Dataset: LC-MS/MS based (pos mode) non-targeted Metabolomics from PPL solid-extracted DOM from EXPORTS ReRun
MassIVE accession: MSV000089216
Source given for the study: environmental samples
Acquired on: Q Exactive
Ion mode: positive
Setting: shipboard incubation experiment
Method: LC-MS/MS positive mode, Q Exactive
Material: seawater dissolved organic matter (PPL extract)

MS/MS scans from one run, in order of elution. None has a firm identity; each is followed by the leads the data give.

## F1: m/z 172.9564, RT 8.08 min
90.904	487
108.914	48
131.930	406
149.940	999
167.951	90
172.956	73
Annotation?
Reads as inorganic or metal-containing ion. Confidence 0.80.

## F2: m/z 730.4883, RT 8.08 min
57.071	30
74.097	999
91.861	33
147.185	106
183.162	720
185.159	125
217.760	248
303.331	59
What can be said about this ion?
Candidate ion formulas, none certain: C42H68NO9+ (score 0.38, explains 51%). Fragments with one fitting formula: 74.097 C4H12N+.

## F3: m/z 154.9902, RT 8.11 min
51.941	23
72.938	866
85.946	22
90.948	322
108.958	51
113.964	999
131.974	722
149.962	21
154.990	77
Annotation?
Reads as inorganic or metal-containing ion. Confidence 0.80.

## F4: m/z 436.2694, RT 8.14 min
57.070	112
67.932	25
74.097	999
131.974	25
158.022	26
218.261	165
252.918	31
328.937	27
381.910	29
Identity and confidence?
Tentative composition C24H38NO6+. This ion alone may not settle the call. Confidence 0.61.
Peak assignments: 57.070: C4H9+; 74.097: C4H12N+

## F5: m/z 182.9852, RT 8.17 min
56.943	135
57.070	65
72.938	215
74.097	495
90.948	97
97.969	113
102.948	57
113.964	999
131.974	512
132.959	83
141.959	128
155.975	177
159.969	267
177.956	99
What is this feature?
Reads as inorganic or metal-containing ion. Confidence 0.80.

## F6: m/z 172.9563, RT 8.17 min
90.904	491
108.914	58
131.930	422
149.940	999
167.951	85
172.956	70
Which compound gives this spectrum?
Reads as inorganic or metal-containing ion. Confidence 0.80.

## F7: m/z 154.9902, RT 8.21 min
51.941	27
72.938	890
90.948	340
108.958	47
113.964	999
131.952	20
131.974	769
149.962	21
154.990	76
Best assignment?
Reads as inorganic or metal-containing ion. Confidence 0.80.

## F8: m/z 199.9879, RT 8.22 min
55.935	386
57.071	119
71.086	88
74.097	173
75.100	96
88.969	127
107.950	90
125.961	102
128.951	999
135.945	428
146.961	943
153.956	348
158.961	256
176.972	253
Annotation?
Reads as inorganic or metal-containing ion. Confidence 0.80.

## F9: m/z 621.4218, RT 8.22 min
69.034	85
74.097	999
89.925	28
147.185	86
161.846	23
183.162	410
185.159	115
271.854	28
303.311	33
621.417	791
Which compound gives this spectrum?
Fragments with one fitting formula: 74.097 C4H12N+, 69.034 C4H5O+.

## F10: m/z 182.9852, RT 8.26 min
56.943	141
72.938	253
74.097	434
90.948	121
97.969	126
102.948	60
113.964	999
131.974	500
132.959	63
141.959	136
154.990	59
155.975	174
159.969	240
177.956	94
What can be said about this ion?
Reads as inorganic or metal-containing ion. Confidence 0.80.

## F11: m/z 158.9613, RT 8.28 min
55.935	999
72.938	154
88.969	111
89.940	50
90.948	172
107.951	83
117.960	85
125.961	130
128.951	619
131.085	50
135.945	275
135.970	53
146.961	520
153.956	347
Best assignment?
Reads as inorganic or metal-containing ion. Confidence 0.80.

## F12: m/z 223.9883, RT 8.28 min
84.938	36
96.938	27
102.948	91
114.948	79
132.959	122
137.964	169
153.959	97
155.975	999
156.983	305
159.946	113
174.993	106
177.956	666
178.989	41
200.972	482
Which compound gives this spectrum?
Reads as inorganic or metal-containing ion. Confidence 0.80.

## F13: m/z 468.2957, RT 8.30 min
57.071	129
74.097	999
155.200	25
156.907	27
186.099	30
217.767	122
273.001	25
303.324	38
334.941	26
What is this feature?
Candidate ion formulas, none certain: C25H42NO7+ (score 0.23, explains 37%). Fragments with one fitting formula: 74.097 C4H12N+.

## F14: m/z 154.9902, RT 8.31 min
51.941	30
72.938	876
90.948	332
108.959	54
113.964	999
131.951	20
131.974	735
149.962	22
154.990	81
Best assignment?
Reads as inorganic or metal-containing ion. Confidence 0.80.

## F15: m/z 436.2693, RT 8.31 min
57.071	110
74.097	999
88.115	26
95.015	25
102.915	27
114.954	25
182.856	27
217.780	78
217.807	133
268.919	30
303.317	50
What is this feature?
Candidate ion formulas, none certain: C24H38NO6+ (score 0.09, explains 31%). Fragments with one fitting formula: 74.097 C4H12N+.
